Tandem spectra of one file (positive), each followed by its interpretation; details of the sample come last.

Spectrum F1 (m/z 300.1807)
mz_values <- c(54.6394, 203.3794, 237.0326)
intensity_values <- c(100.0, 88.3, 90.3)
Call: Tentative composition C15H26NO5+. This scan alone may not settle the call. Some main peaks are unassigned, so the spectrum may be mixed. Retention 27.3 min. CE 30.

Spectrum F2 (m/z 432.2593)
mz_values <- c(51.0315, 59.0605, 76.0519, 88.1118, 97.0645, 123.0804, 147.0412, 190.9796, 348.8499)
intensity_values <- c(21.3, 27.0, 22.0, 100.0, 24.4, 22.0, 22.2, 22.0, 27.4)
label <- c(NA, NA, NA, "C5H14N+", "C6H9O+", "C8H11O+", NA, NA, NA)
Call: Tentative composition C21H38NO8+. This scan alone may not settle the call. The spectrum may be mixed. Retention 27.3 min. CE 30.

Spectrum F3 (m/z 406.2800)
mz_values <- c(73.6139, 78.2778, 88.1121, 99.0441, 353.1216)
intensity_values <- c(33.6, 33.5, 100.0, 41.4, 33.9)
label <- c(NA, NA, "C5H14N+", "C5H7O2+", NA)
Call: Tentative composition C20H40NO7+. The spectrum may be mixed. Retention 27.3 min. CE 30.

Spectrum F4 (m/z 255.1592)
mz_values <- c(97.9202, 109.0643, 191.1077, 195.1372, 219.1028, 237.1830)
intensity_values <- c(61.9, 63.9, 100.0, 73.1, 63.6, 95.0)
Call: Tentative composition C14H23O4+. This scan alone may not settle the call. The spectrum may be mixed. Retention 27.3 min. CE 30.

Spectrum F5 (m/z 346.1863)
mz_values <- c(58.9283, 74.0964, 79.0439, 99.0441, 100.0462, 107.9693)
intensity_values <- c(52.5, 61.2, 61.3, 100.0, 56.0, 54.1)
label <- c(NA, "C4H12N+", NA, "C5H7O2+", NA, NA)
Call: Tentative composition C16H28NO7+. This scan alone may not settle the call. The spectrum may be mixed. Retention 27.3 min. CE 30.

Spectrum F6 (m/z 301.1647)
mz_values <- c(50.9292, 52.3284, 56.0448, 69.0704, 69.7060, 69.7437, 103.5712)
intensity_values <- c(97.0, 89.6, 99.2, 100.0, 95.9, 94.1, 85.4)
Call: Tentative composition C15H25O6+. This scan alone may not settle the call. Some main peaks are unassigned, so the spectrum may be mixed. Retention 27.3 min. CE 30.

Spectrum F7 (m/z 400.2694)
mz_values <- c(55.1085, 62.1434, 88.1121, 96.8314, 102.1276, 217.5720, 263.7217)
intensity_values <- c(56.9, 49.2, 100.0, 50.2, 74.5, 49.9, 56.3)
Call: Tentative composition C21H38NO6+. This scan alone may not settle the call. Some main peaks are unassigned, so the spectrum may be mixed. The spectrum may be mixed. Retention 27.3 min. CE 30.

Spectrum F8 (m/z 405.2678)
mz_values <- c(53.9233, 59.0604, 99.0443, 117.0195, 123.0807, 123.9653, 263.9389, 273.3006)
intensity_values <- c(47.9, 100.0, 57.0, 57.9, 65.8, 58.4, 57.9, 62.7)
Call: Tentative composition C20H38NO7+. What was isolated is the M+1 isotope of that ion. The spectrum may be mixed. Retention 27.3 min. CE 30.

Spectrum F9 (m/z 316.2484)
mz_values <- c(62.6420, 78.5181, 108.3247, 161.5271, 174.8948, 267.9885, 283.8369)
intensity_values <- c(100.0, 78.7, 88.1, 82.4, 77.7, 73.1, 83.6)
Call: Tentative composition C17H34NO4+. This scan alone may not settle the call. Some main peaks are unassigned, so the spectrum may be mixed. The spectrum may be mixed. Retention 27.3 min. CE 30.

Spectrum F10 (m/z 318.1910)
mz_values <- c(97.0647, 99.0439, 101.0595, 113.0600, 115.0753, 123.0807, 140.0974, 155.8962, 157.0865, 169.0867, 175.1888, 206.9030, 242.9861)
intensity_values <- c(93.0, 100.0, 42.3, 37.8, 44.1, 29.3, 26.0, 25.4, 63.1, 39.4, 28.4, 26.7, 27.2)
label <- c("C6H9O+", "C5H7O2+", "C5H9O2+", "C6H9O2+", "C6H11O2+", "C8H11O+", NA, NA, "C8H13O3+", NA, NA, NA, NA)
Call: Tentative composition C15H28NO6+. Retention 27.3 min. CE 30.

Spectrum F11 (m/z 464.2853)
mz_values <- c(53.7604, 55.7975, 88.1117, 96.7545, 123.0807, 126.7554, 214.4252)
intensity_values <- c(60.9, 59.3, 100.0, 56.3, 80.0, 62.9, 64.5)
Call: Tentative composition C22H42NO9+. This scan alone may not settle the call. Some main peaks are unassigned, so the spectrum may be mixed. Retention 27.3 min. CE 30.

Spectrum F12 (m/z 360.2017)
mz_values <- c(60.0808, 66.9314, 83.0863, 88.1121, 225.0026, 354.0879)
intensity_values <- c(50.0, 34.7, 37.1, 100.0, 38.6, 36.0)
label <- c("C3H10N+", NA, "C6H11+", "C5H14N+", NA, NA)
Call: Tentative composition C17H30NO7+. This scan alone may not settle the call. The spectrum may be mixed. Retention 27.3 min. CE 30.

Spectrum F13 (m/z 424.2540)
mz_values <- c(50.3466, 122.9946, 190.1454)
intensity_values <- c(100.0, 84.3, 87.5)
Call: Tentative composition C19H38NO9+. Another ion of the same compound would help confirm this. Retention 27.3 min. CE 30.

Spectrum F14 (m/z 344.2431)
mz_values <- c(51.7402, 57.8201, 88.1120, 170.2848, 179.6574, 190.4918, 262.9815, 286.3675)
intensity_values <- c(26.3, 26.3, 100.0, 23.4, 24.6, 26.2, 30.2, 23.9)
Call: Tentative composition C18H34NO5+. This scan alone may not settle the call. Some main peaks are unassigned, so the spectrum may be mixed. The spectrum may be mixed. Retention 27.3 min. CE 30.

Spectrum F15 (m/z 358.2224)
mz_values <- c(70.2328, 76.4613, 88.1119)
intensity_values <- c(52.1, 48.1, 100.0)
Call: Tentative composition C18H32NO6+. This scan alone may not settle the call. Some main peaks are unassigned, so the spectrum may be mixed. The spectrum may be mixed. Retention 27.3 min. CE 30.

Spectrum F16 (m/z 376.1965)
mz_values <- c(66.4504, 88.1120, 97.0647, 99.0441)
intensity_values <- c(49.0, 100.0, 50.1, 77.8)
label <- c(NA, "C5H14N+", "C6H9O+", "C5H7O2+")
Call: Tentative composition C17H30NO8+. The spectrum may be mixed. Retention 27.3 min. CE 30.

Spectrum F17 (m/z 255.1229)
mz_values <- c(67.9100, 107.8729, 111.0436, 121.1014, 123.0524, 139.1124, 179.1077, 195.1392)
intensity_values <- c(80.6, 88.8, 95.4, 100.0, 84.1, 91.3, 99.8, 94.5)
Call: Ion formula C13H19O5+; adduct and structure open. Another ion of the same compound would help confirm this. The spectrum may be mixed. Retention 27.3 min. CE 30.

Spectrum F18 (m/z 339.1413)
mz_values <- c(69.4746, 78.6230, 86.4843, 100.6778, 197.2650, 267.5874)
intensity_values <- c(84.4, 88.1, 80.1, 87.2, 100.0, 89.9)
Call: Ion formula C15H24NaO7+; adduct and structure open. Another ion of the same compound would help confirm this. Some main peaks are unassigned, so the spectrum may be mixed. The spectrum may be mixed. Retention 27.3 min. CE 30.

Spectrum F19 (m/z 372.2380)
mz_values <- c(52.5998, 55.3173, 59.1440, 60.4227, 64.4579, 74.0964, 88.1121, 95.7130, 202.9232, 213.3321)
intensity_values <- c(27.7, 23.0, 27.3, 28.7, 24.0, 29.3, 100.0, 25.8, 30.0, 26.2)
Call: Tentative composition C19H34NO6+. This scan alone may not settle the call. Some main peaks are unassigned, so the spectrum may be mixed. The spectrum may be mixed. Retention 27.3 min. CE 30.

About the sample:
Acquired on: Thermo Orbitrap ID-X Tribrid
Method: positive mode lipidomics, C18
Run type: pooled QC
Run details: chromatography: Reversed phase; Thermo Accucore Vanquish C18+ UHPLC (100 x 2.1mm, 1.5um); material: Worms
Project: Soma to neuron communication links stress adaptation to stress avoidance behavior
